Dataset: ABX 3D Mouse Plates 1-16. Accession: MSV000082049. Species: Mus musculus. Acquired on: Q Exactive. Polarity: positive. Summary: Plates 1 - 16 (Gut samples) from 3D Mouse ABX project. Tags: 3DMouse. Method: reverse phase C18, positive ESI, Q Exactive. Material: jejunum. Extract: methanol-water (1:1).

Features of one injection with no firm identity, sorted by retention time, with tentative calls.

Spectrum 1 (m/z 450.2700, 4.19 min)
- over 40%: 126.022 [C2H8NO3S+], 147.117 [C11H15+], 161.133 [C12H17+], 325.253 [C23H33O+], 450.268 [C25H40NO4S+ (precursor)]
- 10 to 40%: 95.086 [C7H11+], 109.101 [C8H13+], 121.101 [C9H13+], 135.117 [C10H15+], 149.132 [C11H17+], 175.148 [C13H19+], 201.164 [C15H21+], 283.242 [C21H31+], 307.242 [C23H31+]
-> [M+H-2H2O]+ of C25H43NO6S; a weak lead is CC(CC(=O)NCCS(=O)(=O)O)C1CCC2C3C(O)CC4CC(O)CCC4(C)C3CCC12C or something close to it. Class: Steroids and steroid derivatives. Estimated probability 0.66.

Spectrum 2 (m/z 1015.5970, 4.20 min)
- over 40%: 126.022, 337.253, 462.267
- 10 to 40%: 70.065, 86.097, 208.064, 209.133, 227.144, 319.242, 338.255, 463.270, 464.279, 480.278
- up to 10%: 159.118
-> Small ions: 159.118 C12H15+, 86.097 C5H12N+, 70.065 C4H8N+. Commonly read as 70.065 (proline immonium), though other structures fit.

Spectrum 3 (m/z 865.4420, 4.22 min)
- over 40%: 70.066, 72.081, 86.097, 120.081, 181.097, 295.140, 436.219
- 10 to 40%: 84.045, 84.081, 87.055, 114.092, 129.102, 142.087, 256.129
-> Small ions: 142.087 C7H12NO2+, 120.081 C8H10N+, 114.092 C6H12NO+, 87.055 C3H7N2O+, 86.097 C5H12N+, 84.081 C5H10N+, 84.045 C4H6NO+, 72.081 C4H10N+, 70.066 C4H8N+. Commonly read as 120.081 (phenylalanine immonium), 86.097 (leucine or isoleucine immonium), 84.081 (lysine or pipecolate immonium), though other structures fit.

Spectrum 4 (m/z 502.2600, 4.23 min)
- over 40%: 148.004, 151.076 [C9H11O2+], 152.079, 290.183
- 10 to 40%: 86.097 [C5H12N+], 147.076, 191.107 [C12H15O2+], 192.110, 289.178 [C16H26NaO3+], 337.252, 484.251 [C26H39NNaO4S+ (H2O lost)]
- up to 10%: 128.019, 141.019 [C6H5O4+], 272.173
-> Ion formula probably C26H41NNaO5S+. Estimated probability 0.59.

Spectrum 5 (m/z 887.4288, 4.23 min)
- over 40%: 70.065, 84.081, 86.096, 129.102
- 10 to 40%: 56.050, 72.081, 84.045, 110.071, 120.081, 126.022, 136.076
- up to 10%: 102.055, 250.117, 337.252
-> Small ions: 136.076 C8H10NO+, 120.081 C8H10N+, 110.071 C5H8N3+, 102.055 C4H8NO2+, 86.096 C5H12N+, 84.081 C5H10N+, 84.045 C4H6NO+, 72.081 C4H10N+, 70.065 C4H8N+, 56.050 C3H6N+. Commonly read as 136.076 (tyrosine immonium), 120.081 (phenylalanine immonium), 110.071 (histidine immonium), though other structures fit.

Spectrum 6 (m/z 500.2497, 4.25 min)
- over 40%: 126.022, 151.076 [C9H11O2+], 289.180 [C18H25O3+]
- 10 to 40%: 128.018, 141.018 [C6H5O4+], 175.076 [C11H11O2+], 191.107 [C12H15O2+], 271.169 [C18H23O2+], 338.256, 463.271
- up to 10%: 307.191 [C18H27O4+], 320.245 [C16H34NO5+], 337.253, 481.280
-> Likely formula C24H34O10 ([M+NH4]+, ion C24H38NO10+). Estimated probability 0.71.

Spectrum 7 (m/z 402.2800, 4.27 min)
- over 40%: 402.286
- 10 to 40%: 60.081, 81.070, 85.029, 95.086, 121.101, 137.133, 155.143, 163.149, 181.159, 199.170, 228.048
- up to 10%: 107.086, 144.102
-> Small ions: 163.149 C12H19+, 155.143 C10H19O+, 144.102 C7H14NO2+, 137.133 C10H17+, 121.101 C9H13+, 107.086 C8H11+, 95.086 C7H11+, 85.029 C4H5O2+, 81.070 C6H9+, 60.081 C3H10N+. Commonly read as 85.029 (the acylcarnitine marker), though other structures fit.

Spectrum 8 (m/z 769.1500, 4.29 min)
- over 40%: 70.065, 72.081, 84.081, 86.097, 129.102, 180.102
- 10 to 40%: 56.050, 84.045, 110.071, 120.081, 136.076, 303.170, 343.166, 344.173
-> Small ions: 136.076 C8H10NO+, 120.081 C8H10N+, 110.071 C5H8N3+, 86.097 C5H12N+, 84.081 C5H10N+, 84.045 C4H6NO+, 72.081 C4H10N+, 70.065 C4H8N+, 56.050 C3H6N+. Commonly read as 136.076 (tyrosine immonium), 120.081 (phenylalanine immonium), 110.071 (histidine immonium), though other structures fit.

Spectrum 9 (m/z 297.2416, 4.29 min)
- over 40%: 67.055 [C5H7+], 81.070 [C6H9+], 95.086 [C7H11+], 109.101 [C8H13+], 261.221 [C18H29O+ (2 H2O lost)], 279.232 [C18H31O2+ (H2O lost)]
- 10 to 40%: 69.070 [C5H9+], 93.070 [C7H9+], 107.086 [C8H11+], 121.101 [C9H13+], 123.117 [C9H15+], 135.117 [C10H15+], 137.133 [C10H17+], 243.211 [C18H27+ (3 H2O lost)]
-> A weak lead: FA 18:1;O2, C18H34O4, [M+H-H2O]+. Estimated probability 0.55.

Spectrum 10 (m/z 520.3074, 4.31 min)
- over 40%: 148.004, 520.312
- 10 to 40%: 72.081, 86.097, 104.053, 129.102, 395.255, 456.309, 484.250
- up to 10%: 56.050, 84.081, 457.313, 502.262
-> Small ions: 86.097 C5H12N+, 72.081 C4H10N+.

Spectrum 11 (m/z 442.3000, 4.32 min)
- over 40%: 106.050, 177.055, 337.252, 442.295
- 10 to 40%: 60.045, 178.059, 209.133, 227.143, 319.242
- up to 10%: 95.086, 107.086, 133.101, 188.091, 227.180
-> Small ions: 133.101 C10H13+, 107.086 C8H11+, 106.050 C3H8NO3+, 95.086 C7H11+, 60.045 C2H6NO+.

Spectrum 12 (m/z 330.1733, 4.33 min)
- over 40%: 330.173 [C16H28NO4S+ (precursor)]
- 10 to 40%: 81.070 [C6H9+], 88.039 [C3H6NO2+], 93.070 [C7H9+], 97.011 [C5H5S+], 132.011 [C4H6NO2S+], 133.101 [C10H13+], 147.117 [C11H15+], 157.102 [C12H13+], 175.112 [C12H15O+], 177.128 [C12H17O+], 209.099 [C12H17OS+], 228.048, 270.152 [C14H24NO2S+ (C2H4O2 lost)]
-> Ion formula probably C16H28NO4S+. Estimated probability 0.75.
Ranked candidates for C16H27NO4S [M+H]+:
  COC(=O)CCCCCCC=CCCC1NC(C(=O)O)CS1 (in silico), p=0.11
  none of these, p=0.89

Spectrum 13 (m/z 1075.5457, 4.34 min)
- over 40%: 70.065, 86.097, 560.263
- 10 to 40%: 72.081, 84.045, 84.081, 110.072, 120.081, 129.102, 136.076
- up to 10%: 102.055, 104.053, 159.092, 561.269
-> Small ions: 136.076 C8H10NO+, 120.081 C8H10N+, 110.072 C5H8N3+, 102.055 C4H8NO2+, 86.097 C5H12N+, 84.081 C5H10N+, 84.045 C4H6NO+, 72.081 C4H10N+, 70.065 C4H8N+. Commonly read as 120.081 (phenylalanine immonium), 110.072 (histidine immonium), 86.097 (leucine or isoleucine immonium), though other structures fit.

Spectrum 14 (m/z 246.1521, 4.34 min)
- over 40%: 81.070 [C6H9+], 87.026 [C4H7S+], 142.159 [C9H20N+], 200.147 [C11H22NS+ (CH2O2 lost)], 229.126 [C12H21O2S+ (NH3 lost)], 246.152 [C12H24NO2S+ (precursor)]
- 10 to 40%: 58.996 [C2H3S+], 67.055 [C5H7+], 69.070 [C5H9+], 76.022 [C2H6NS+], 83.086 [C6H11+], 86.990 [C3H3OS+], 101.042 [C5H9S+], 123.117 [C9H15+]
-> [M+H]+ of C12H23NO2S, probably 2-octyl-1,3-thiazolidine-4-carboxylic acid, CCCCCCCCC1NC(C(=O)O)CS1. Class: Carboxylic acids and derivatives. Estimated probability 0.70.
Ranked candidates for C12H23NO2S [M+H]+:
  2-octyl-1,3-thiazolidine-4-carboxylic acid, CCCCCCCCC1NC(C(=O)O)CS1, p=0.70
  none of these, p=0.30

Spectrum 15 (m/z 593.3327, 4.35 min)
- over 40%: 343.166 [C19H23N2O4+], 344.173 [C19H24N2O4+•]
- 10 to 40%: 70.065 [C4H8N+], 72.081 [C4H10N+], 86.097 [C5H12N+], 468.251, 593.338 [C33H45N4O6+ (precursor)]
- up to 10%: 84.081 [C5H10N+], 110.071 [C5H8N3+], 120.081 [C8H10N+], 129.103, 180.102 [C10H14NO2+], 345.176, 469.256
-> Likely formula C33H44N4O6 ([M+H]+, ion C33H45N4O6+). Class: Tetrapyrroles and derivatives. Estimated probability 0.73.
Ranked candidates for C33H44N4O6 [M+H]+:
  CCC1=C(C)C(Cc2[nH]c(C=C3N=C(CC4NC(=O)C(C)C4CC)C(C)=C3CCC(=O)O)c(CCC(=O)O)c2C)NC1=O (in silico), p=0.16
  none of these, p=0.84

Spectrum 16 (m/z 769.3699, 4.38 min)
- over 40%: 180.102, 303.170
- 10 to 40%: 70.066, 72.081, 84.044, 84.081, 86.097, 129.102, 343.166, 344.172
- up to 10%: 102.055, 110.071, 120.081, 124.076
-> Small ions: 124.076 C7H10NO+, 120.081 C8H10N+, 110.071 C5H8N3+, 86.097 C5H12N+, 84.081 C5H10N+, 84.044 C4H6NO+, 72.081 C4H10N+, 70.066 C4H8N+. Commonly read as 86.097 (leucine or isoleucine immonium), 70.066 (proline immonium), though other structures fit.

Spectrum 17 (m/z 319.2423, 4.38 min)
- over 40%: 209.133 [C16H17+], 319.243 [C24H31+ (precursor)]
- 10 to 40%: 87.044, 131.086 [C10H11+], 283.205, 301.216
- up to 10%: 81.070 [C6H9+], 105.070 [C8H9+], 115.039, 133.102 [C10H13+], 157.102 [C12H13+], 171.116 [C13H15+], 185.134 [C14H17+], 275.202
-> Ion formula probably C24H31+. A better scan would help confirm this. Estimated probability 0.74.

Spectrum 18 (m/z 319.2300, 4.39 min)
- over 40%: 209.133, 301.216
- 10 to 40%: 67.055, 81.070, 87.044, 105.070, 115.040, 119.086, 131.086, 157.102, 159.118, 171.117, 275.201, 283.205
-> Small ions: 119.086 C9H11+, 115.040 C5H7O3+, 105.070 C8H9+, 87.044 C4H7O2+, 81.070 C6H9+, 67.055 C5H7+.

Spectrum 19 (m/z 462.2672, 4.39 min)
- over 40%: 126.022 [C2H8NO3S+], 319.242 [C24H31+], 337.253 [C24H33O+], 462.268 [C26H40NO4S+ (precursor)]
- 10 to 40%: 107.086 [C8H11+], 157.101 [C12H13+], 159.117 [C12H15+], 185.133 [C14H17+], 199.148 [C15H19+], 208.064 [C7H14NO4S+], 209.133 [C16H17+], 213.164 [C16H21+], 227.143 [C16H19O+], 227.179 [C17H23+]
-> Ion formula probably C26H40NO4S+. Estimated probability 0.64.

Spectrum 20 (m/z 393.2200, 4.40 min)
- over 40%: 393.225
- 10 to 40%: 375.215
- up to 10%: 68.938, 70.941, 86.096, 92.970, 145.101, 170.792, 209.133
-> Small ions: 145.101 C11H13+, 86.096 C5H12N+. Commonly read as 86.096 (leucine or isoleucine immonium), though other structures fit.

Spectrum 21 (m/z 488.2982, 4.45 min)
- over 40%: 488.299 [C26H43NNaO6+ (precursor)]
- 10 to 40%: 413.267 [C24H38NaO4+ (C2H5NO2 lost)]
- up to 10%: 86.096 [C5H12N+], 452.277, 470.288 [C26H41NNaO5+ (H2O lost)], 471.290
-> [M+Na]+ of C26H43NO6; probably glycocholic acid, CC(CCC(=O)NCC(=O)O)C1CCC2C3C(O)CC4CC(O)CCC4(C)C3CC(O)C12C or a near isomer. Class: Steroids and steroid derivatives. Estimated probability 0.81.

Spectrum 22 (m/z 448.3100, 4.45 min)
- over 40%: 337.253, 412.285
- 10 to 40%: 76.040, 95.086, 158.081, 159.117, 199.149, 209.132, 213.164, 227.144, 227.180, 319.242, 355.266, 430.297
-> Small ions: 159.117 C12H15+, 158.081 C7H12NO3+, 95.086 C7H11+, 76.040 C2H6NO2+.

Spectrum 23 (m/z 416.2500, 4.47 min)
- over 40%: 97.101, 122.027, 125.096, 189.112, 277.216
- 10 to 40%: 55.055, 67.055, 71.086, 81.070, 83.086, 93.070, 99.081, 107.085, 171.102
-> Small ions: 171.102 C9H15O3+, 125.096 C8H13O+, 107.085 C8H11+, 99.081 C6H11O+, 97.101 C7H13+, 93.070 C7H9+, 83.086 C6H11+, 81.070 C6H9+, 71.086 C5H11+, 67.055 C5H7+, 55.055 C4H7+.

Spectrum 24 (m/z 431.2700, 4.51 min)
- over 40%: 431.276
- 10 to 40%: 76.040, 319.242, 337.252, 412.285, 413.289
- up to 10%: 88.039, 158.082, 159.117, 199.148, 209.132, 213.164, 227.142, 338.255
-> Small ions: 159.117 C12H15+, 158.082 C7H12NO3+, 88.039 C3H6NO2+, 76.040 C2H6NO2+.

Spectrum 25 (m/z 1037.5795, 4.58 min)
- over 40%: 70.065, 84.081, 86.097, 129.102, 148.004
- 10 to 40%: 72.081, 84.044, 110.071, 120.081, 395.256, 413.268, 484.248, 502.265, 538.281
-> Small ions: 120.081 C8H10N+, 110.071 C5H8N3+, 86.097 C5H12N+, 84.081 C5H10N+, 84.044 C4H6NO+, 72.081 C4H10N+, 70.065 C4H8N+. Commonly read as 120.081 (phenylalanine immonium), 110.071 (histidine immonium), 86.097 (leucine or isoleucine immonium), though other structures fit.

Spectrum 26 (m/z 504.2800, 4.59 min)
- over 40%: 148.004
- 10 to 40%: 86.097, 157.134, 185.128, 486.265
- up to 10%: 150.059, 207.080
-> Small ions: 157.134 C8H17N2O+, 86.097 C5H12N+. Commonly read as 86.097 (leucine or isoleucine immonium), though other structures fit.

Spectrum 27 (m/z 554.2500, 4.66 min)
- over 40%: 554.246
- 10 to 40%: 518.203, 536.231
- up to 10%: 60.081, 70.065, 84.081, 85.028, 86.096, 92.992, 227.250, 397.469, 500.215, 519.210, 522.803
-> Small ions: 86.096 C5H12N+, 85.028 C4H5O2+, 84.081 C5H10N+, 70.065 C4H8N+, 60.081 C3H10N+. Commonly read as 86.096 (leucine or isoleucine immonium), 85.028 (the acylcarnitine marker), though other structures fit.

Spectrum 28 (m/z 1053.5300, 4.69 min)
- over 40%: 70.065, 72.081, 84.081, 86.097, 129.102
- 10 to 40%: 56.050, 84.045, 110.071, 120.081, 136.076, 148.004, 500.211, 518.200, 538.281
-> Small ions: 136.076 C8H10NO+, 120.081 C8H10N+, 110.071 C5H8N3+, 86.097 C5H12N+, 84.081 C5H10N+, 84.045 C4H6NO+, 72.081 C4H10N+, 70.065 C4H8N+, 56.050 C3H6N+. Commonly read as 136.076 (tyrosine immonium), 120.081 (phenylalanine immonium), 110.071 (histidine immonium), though other structures fit.

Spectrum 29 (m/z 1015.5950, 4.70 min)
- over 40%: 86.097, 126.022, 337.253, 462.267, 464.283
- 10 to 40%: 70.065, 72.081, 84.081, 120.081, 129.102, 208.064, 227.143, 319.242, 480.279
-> Small ions: 120.081 C8H10N+, 86.097 C5H12N+, 84.081 C5H10N+, 72.081 C4H10N+, 70.065 C4H8N+. Commonly read as 120.081 (phenylalanine immonium), 86.097 (leucine or isoleucine immonium), 84.081 (lysine or pipecolate immonium), though other structures fit.
